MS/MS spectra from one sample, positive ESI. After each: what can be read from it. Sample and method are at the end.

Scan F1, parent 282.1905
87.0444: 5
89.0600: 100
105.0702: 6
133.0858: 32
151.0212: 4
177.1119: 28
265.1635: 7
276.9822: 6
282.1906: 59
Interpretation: Likely 18-Crown-6, C1COCCOCCOCCOCCOCCO1 (C12H24O6, [M+NH4]+). Class: Organooxygen compounds. (p = 0.79). Elutes at 2.1 min.
Chance of each structure for C12H24O6 [M+NH4]+: 18-Crown-6, C1COCCOCCOCCOCCOCCO1 (0.79); other (0.21)
Annotated peaks: 87.0444 = C4H7O2+; 89.0600 = C4H9O2+; 105.0702 = C8H9+; 282.1906 = precursor

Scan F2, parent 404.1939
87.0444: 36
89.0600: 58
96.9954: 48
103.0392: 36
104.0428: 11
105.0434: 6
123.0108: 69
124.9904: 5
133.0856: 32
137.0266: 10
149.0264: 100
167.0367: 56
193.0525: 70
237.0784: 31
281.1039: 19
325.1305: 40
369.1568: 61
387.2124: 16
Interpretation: Neutral losses: H2O + NH3 to 369.1568. Fragments with one fitting formula: 103.0392 C4H7O3+, 89.0600 C4H9O2+, 87.0444 C4H7O2+. Often a marker: 89.0600 (polyethylene glycol unit); isomers are possible. Elutes at 2.1 min.

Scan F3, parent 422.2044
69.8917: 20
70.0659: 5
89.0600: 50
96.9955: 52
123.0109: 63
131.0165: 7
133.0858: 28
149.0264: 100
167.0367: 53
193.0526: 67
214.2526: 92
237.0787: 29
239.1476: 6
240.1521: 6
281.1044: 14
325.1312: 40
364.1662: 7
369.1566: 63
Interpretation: Fragments with one fitting formula: 89.0600 C4H9O2+, 70.0659 C4H8N+. Often a marker: 89.0600 (polyethylene glycol unit); isomers are possible. Elutes at 2.1 min.

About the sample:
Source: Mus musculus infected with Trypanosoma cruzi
MS platform: q-exactive plus
Treatment: Trypanosoma cruzi infection
Health: chronic Chagas disease
Material: left ventricle, inner wall
Data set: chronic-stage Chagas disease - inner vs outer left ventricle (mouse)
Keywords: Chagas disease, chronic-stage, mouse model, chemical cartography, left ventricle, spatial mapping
